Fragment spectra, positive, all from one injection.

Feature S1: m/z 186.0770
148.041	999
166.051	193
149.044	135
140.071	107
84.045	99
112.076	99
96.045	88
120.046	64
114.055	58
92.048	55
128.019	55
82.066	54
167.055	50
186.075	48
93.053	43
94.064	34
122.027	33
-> Tentative composition C8H12NO4+. It comes off at 21 s.

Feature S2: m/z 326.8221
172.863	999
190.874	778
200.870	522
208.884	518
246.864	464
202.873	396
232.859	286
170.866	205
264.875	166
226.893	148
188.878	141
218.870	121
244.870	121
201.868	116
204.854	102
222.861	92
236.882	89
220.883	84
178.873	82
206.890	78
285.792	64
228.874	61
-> Likely inorganic or metal-containing ion. Estimated probability 0.80. It comes off at 747 s.

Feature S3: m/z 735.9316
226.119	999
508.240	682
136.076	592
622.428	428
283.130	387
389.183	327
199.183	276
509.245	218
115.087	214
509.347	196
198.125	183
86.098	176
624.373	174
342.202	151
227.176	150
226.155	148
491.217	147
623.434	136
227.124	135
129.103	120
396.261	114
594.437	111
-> Fragments with one fitting formula: 115.087 C5H11N2O+, 86.098 C5H12N+. Possible markers: 86.098 (leucine or isoleucine immonium). It comes off at 233 s.

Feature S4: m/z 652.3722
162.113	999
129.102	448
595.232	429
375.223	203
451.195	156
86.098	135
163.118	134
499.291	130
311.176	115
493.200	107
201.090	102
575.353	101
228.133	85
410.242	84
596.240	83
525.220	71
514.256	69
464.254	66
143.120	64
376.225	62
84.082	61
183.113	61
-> Fragments with one fitting formula: 86.098 C5H12N+, 84.082 C5H10N+. It comes off at 276 s.

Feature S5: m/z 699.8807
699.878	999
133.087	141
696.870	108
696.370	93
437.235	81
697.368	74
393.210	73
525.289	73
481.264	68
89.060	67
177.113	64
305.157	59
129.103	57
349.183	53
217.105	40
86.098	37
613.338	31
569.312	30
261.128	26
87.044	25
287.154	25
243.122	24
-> Fragments with one fitting formula: 89.060 C4H9O2+, 87.044 C4H7O2+, 86.098 C5H12N+. Possible markers: 89.060 (polyethylene glycol unit), 86.098 (leucine or isoleucine immonium). It comes off at 238 s.

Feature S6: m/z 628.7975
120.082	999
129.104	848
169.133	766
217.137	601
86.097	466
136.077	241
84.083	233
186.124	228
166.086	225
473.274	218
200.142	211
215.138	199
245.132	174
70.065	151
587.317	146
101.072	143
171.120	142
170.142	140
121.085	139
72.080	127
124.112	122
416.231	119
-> Fragments with one fitting formula: 136.077 C8H10NO+, 129.104 C6H13N2O+, 120.082 C8H10N+, 101.072 C4H9N2O+, 86.097 C5H12N+, 70.065 C4H8N+. Possible markers: 136.077 (tyrosine immonium), 120.082 (phenylalanine immonium), 86.097 (leucine or isoleucine immonium). It comes off at 206 s.

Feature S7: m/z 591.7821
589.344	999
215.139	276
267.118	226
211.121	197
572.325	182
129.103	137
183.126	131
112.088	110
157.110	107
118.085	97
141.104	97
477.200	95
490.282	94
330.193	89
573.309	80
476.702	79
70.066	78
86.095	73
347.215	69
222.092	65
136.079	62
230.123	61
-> Fragments with one fitting formula: 70.066 C4H8N+. It comes off at 171 s.

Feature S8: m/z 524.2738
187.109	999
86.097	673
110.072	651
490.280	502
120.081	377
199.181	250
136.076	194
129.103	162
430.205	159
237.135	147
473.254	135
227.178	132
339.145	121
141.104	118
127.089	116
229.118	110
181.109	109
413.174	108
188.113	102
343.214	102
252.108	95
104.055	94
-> Fragments with one fitting formula: 141.104 C7H13N2O+, 86.097 C5H12N+. Possible markers: 86.097 (leucine or isoleucine immonium). It comes off at 209 s.

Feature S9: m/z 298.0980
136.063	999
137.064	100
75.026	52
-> C11H16N5O3S+; most likely C11H15N5O3S as [M+H]+. No structure assigned. Estimated probability 0.90. It comes off at 59 s.
Annotated peaks: m/z 136.063 C5H6N5+ (loss of C6H10O3S); m/z 75.026 C3H7S+
Candidates for C11H15N5O3S [M+H]+, with the chance of each: 5'-methylthioadenosine, CSCC1OC(n2cnc3c(N)ncnc32)C(O)C1O: 32%; CSC1C(O)C(CO)OC1n1cnc2c(N)ncnc21: 6%; none of these: 62%

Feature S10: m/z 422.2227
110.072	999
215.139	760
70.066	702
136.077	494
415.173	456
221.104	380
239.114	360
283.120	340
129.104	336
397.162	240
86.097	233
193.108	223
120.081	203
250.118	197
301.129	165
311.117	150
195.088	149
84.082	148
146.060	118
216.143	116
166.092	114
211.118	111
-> Fragments with one fitting formula: 120.081 C8H10N+, 86.097 C5H12N+, 84.082 C5H10N+, 70.066 C4H8N+. Possible markers: 120.081 (phenylalanine immonium), 86.097 (leucine or isoleucine immonium), 70.066 (proline immonium). It comes off at 182 s.

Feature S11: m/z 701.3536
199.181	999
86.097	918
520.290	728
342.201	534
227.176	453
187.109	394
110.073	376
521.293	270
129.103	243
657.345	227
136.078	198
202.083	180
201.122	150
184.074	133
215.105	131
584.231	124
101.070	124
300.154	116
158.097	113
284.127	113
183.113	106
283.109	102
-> Fragments with one fitting formula: 158.097 C11H12N+, 86.097 C5H12N+. It comes off at 215 s.

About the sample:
Organism: Homo sapiens
MS platform: maXis
Study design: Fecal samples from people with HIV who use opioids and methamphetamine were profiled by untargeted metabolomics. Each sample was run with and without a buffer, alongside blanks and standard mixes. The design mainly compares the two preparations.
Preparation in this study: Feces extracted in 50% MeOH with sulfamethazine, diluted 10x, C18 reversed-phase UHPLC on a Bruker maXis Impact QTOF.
Treatment: with buffer
Material: feces
Extract: 50% methanol
Clinical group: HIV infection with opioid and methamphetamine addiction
Method: C18 RP-UHPLC, Bruker maXis Impact
Project: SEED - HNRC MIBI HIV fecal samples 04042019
